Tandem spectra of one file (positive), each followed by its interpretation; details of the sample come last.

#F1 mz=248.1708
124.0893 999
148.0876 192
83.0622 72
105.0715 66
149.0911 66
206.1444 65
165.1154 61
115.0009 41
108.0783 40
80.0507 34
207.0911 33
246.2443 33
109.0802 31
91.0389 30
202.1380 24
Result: Tentative composition C12H19N6+. What was isolated is the M+1 isotope of that ion. Eluted at 521 s.

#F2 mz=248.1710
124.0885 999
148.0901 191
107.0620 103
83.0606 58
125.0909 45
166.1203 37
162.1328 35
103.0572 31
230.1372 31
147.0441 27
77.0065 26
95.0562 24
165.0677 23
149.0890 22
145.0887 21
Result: Composition C12H19N6+; not identified further. What was isolated is the M+1 isotope of that ion. Eluted at 522 s.

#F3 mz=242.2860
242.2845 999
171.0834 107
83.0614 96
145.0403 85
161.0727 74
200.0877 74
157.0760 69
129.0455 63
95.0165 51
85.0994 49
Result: Tentative composition C16H36N+. This scan alone may not settle the call. Eluted at 522 s.

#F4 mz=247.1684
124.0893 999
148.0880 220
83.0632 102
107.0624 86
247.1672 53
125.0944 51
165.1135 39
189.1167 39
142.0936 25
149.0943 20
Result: Composition C12H19N6+; not identified further. This scan alone may not settle the call. Some main peaks are unassigned, so the spectrum may be mixed. Eluted at 524 s.

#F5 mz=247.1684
124.0884 999 C6H10N3+
148.0892 261
83.0632 229
165.1132 105 C8H13N4+
107.0614 47 C6H7N2+
247.1682 38 C12H19N6+ precursor
206.1346 32
135.0990 30
125.0993 27
80.0491 26
237.1213 26
84.0584 20
Result: Composition C12H19N6+; not identified further. This scan alone may not settle the call. Eluted at 525 s.

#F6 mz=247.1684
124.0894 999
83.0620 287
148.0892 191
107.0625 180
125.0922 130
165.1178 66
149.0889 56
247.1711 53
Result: Composition C12H19N6+; not identified further. This scan alone may not settle the call. Some main peaks are unassigned, so the spectrum may be mixed. Eluted at 526 s.

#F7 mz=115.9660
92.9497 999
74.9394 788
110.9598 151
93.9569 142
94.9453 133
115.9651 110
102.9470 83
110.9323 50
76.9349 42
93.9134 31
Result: Likely inorganic or metal-containing ion. Eluted at 529 s.

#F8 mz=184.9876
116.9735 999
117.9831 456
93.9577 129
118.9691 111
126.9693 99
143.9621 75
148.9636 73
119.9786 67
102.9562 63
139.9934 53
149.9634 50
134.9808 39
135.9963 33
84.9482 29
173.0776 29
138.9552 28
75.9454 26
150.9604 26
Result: Likely inorganic or metal-containing ion. Eluted at 530 s.

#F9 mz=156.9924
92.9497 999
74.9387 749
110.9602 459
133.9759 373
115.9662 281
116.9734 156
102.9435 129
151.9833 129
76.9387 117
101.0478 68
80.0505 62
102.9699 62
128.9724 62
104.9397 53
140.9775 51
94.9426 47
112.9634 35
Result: Likely inorganic or metal-containing ion. Eluted at 530 s.

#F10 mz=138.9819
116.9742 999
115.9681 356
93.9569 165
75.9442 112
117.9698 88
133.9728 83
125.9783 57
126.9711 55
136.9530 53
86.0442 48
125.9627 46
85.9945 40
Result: Likely inorganic or metal-containing ion. Eluted at 533 s.

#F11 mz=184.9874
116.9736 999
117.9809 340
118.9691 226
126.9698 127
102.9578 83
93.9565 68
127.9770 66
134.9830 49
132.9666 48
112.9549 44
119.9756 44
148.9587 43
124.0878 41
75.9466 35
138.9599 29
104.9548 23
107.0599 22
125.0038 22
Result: Likely inorganic or metal-containing ion. Eluted at 534 s.

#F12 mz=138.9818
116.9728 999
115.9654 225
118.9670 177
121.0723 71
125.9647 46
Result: Likely inorganic or metal-containing ion. Eluted at 534 s.

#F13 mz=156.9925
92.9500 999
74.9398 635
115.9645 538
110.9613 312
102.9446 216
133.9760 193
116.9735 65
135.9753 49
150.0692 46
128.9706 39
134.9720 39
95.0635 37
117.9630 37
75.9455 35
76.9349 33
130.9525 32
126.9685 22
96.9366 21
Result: Likely inorganic or metal-containing ion. Eluted at 535 s.

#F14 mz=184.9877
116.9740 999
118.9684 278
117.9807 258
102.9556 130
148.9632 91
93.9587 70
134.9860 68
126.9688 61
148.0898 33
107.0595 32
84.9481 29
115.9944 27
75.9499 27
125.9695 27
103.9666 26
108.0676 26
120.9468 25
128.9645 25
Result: Likely inorganic or metal-containing ion. Eluted at 536 s.

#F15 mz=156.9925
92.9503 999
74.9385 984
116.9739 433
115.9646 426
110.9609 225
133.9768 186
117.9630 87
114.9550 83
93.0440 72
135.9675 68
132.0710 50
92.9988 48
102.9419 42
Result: Likely inorganic or metal-containing ion. Eluted at 537 s.

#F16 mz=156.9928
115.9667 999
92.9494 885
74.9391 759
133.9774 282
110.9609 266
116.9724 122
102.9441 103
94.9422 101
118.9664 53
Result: Likely inorganic or metal-containing ion. Eluted at 538 s.

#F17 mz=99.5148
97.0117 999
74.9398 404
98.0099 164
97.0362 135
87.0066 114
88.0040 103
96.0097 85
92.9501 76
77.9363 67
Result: Unassigned. Eluted at 539 s.

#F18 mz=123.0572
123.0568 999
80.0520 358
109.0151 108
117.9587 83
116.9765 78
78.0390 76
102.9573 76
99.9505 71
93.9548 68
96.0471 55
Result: Mass differences fit HCN to 96.0471, HNCO to 80.0520. Eluted at 539 s.

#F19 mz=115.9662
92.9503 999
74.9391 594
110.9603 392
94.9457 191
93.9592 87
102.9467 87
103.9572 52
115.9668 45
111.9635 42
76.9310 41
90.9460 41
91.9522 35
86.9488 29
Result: Likely inorganic or metal-containing ion. Eluted at 542 s.

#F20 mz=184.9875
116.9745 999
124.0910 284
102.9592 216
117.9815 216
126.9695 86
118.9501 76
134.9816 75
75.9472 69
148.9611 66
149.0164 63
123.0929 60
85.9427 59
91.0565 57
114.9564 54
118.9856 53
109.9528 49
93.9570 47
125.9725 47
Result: Likely inorganic or metal-containing ion. This scan alone may not settle the call. Eluted at 542 s.

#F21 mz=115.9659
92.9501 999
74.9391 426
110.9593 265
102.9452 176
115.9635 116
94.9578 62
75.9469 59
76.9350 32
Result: Likely inorganic or metal-containing ion. Eluted at 543 s.

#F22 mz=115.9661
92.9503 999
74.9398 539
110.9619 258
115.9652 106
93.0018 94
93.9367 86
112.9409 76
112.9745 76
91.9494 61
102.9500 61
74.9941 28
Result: Likely inorganic or metal-containing ion. Eluted at 545 s.

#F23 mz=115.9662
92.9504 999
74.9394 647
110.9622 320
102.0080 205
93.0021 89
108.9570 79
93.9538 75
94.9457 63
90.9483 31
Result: Likely inorganic or metal-containing ion. Eluted at 546 s.

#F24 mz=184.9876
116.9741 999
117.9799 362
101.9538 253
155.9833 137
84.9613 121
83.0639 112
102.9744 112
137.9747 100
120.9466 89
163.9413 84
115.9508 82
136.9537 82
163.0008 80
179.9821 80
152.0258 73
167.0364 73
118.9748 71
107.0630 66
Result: Likely inorganic or metal-containing ion. This scan alone may not settle the call. Eluted at 548 s.

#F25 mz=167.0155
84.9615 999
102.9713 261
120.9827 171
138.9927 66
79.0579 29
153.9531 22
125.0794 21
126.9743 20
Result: Likely inorganic or metal-containing ion. Eluted at 550 s.

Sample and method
MS platform: maXis
Run type: blank
Study: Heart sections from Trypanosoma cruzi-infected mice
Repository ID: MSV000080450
